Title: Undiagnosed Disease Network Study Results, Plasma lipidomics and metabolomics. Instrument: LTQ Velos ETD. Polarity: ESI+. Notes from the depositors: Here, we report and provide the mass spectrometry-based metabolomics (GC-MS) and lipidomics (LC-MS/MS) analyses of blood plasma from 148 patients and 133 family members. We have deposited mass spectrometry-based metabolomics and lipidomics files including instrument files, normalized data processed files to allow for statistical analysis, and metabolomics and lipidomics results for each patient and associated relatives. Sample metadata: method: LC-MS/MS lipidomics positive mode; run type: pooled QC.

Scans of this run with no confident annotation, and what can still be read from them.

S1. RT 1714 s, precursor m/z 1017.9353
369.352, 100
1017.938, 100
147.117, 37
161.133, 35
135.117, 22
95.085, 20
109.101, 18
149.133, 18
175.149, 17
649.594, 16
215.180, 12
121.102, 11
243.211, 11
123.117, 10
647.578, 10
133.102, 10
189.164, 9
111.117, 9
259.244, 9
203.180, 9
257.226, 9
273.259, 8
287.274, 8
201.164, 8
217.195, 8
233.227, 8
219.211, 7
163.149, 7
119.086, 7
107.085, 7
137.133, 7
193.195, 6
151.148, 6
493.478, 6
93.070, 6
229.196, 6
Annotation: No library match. No formula scored well. By mass alone: 163.149 C12H19+, 161.133 C12H17+, 151.148 C11H19+, 149.133 C11H17+, 147.117 C11H15+, 137.133 C10H17+, 135.117 C10H15+, 133.102 C10H13+, 123.117 C9H15+, 121.102 C9H13+, 119.086 C9H11+, 111.117 C8H15+, 109.101 C8H13+, 107.085 C8H11+, 95.085 C7H11+, 93.070 C7H9+.

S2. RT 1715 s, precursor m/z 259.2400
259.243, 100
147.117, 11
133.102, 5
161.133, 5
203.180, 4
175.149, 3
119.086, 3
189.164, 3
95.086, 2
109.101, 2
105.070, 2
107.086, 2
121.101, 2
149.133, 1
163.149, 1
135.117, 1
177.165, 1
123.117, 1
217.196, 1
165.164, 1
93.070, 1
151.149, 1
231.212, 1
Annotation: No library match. No formula scored well. By mass alone: 165.164 C12H21+, 151.149 C11H19+, 123.117 C9H15+, 109.101 C8H13+, 95.086 C7H11+, 93.070 C7H9+.

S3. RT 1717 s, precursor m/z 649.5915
649.594, 100 "precursor"
361.311, 14 "C24H41O2+"
373.311, 13 "C25H41O2+"
333.280, 11 "C22H37O2+"
319.264, 11 "C21H35O2+"
95.086, 10 "C7H11+"
387.327, 8 "C26H43O2+"
321.280, 8 "C21H37O2+"
109.101, 8 "C8H13+"
441.374, 7 "C30H49O2+"
347.295, 7 "C23H39O2+"
149.133, 6 "C11H17+"
301.290, 6 "C22H37+"
341.321, 6 "C25H41+"
135.117, 5 "C10H15+"
123.117, 5 "C9H15+"
327.306, 5 "C24H39+"
121.102, 5 "C9H13+"
313.290, 5 "C23H37+"
329.321, 5 "C24H41+"
163.149, 4 "C12H19+"
415.359, 4 "C28H47O2+"
335.295, 4 "C22H39O2+"
137.133, 4 "C10H17+"
205.196, 4 "C15H25+"
189.164, 4 "C14H21+"
375.327, 4 "C25H43O2+"
307.264, 4 "C20H35O2+"
315.305, 4 "C23H39+"
161.133, 3 "C12H17+"
147.117, 3 "C11H15+"
219.211, 3 "C16H27+"
427.358, 3 "C29H47O2+"
177.164, 3 "C13H21+"
175.149, 3 "C13H19+"
233.227, 3 "C17H29+"
Annotation: Tentatively the lipid CE 18:2 (C45H76O2, [M+H]+). (p = 0.51)

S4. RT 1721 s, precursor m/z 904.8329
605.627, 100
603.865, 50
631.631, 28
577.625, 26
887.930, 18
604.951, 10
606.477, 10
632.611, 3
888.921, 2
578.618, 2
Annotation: Tentative composition C57H110NO6+. A better scan would help confirm this.

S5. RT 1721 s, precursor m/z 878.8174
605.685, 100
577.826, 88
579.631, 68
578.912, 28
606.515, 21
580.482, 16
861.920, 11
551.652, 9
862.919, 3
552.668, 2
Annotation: Tentative composition C55H108NO6+. (p = 0.76)

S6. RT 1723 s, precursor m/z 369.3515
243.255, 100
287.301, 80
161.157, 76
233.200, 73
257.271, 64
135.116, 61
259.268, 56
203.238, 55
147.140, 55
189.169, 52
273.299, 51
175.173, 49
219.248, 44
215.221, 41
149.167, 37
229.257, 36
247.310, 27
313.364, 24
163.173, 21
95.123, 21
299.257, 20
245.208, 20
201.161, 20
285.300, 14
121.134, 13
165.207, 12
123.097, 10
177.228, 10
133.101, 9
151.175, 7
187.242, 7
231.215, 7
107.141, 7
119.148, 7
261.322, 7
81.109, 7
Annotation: Tentative composition C27H45+. A better scan would help confirm this. Much of the strong signal is not assigned to this ion.

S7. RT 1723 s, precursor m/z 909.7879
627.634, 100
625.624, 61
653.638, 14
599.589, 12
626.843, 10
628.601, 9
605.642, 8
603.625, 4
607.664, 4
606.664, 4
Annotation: Composition C57H106NaO6+; not identified further. A better scan would help confirm this.

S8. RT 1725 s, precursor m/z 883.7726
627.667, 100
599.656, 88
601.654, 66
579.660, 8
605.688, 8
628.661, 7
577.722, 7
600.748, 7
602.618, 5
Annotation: Composition C55H104NaO6+; not identified further. A better scan would help confirm this.

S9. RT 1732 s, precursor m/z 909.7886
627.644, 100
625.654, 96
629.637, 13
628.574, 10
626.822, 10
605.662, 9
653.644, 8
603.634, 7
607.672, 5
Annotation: Composition C57H106NaO6+; not identified further. A better scan would help confirm this.

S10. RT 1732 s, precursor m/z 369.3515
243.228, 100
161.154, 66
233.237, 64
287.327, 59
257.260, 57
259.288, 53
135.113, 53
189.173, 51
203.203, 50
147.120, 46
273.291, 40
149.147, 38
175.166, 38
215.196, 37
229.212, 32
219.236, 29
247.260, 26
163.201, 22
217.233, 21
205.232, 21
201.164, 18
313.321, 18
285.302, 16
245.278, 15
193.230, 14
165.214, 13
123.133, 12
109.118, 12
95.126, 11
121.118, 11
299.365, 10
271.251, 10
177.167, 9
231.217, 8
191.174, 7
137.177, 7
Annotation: Composition C27H45+; not identified further. A better scan would help confirm this. Much of the strong signal is not assigned to this ion.

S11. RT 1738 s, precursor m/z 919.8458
620.619, 100
619.641, 55 "C42H83O2+"
902.936, 36
604.587, 31
618.653, 30 "C42H84NO+"
632.597, 28 "C41H78NO3+"
592.591, 26
606.604, 23
646.642, 22
603.587, 19
605.594, 17
591.568, 16
617.650, 15
631.618, 14
902.081, 12
578.555, 12
645.592, 11 "C41H77N2O3+"
622.653, 8 "C41H84NO2+"
577.574, 7
648.633, 6 "C42H82NO3+"
621.680, 5
634.666, 4
901.140, 4
564.625, 4
576.618, 3
660.717, 3
663.730, 3
884.866, 3
550.499, 2
662.708, 2
647.680, 2
633.659, 2
549.543, 2
563.578, 2
859.717, 2
861.494, 2
Annotation: Tentative composition C57H111N2O6+. This ion alone may not settle the call. (p = 0.67)

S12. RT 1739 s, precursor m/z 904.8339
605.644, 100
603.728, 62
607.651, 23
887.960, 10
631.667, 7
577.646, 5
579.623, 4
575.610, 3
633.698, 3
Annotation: Tentative composition C57H110NO6+.

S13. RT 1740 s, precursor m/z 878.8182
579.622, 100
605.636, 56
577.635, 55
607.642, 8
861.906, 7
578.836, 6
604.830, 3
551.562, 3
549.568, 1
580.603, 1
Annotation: Composition C55H108NO6+; not identified further. A better scan would help confirm this.

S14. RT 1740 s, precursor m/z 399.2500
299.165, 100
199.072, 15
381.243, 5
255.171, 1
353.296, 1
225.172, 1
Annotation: Tentative composition C18H40O7P+. A better scan would help confirm this. Much of the strong signal is not assigned to this ion.

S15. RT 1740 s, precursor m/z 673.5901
673.590, 100 "precursor"
303.230, 13 "C18H32NaO2+"
304.234, 7
369.353, 1 "C27H45+"
291.233, 1 "C19H31O2+"
370.355, 1
133.087, 1
161.133, 1 "C12H17+"
305.238, 1
109.101, 1 "C8H13+"
123.118, 1 "C9H15+"
97.102, 1 "C7H13+"
149.132, 1 "C11H17+"
123.040, 1
311.292, 1
121.102, 1 "C9H13+"
147.118, 1 "C11H15+"
655.536, 1
328.029, 1
Annotation: C45H78NaO2+; most likely C45H78O2 as [M+Na]+. No structure assigned. Likely class: Steroids and steroid derivatives. A better scan would help confirm this. (p = 0.76)

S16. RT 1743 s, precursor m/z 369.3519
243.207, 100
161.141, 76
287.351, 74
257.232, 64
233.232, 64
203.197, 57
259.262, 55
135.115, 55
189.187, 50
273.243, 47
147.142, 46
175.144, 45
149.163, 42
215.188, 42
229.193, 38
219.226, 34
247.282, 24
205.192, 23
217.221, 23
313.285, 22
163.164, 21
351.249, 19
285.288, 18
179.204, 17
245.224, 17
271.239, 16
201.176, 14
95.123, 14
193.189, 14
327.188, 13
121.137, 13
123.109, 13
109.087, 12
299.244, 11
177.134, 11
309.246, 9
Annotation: Tentative composition C27H45+. A better scan would help confirm this. Much of the strong signal is not assigned to this ion.
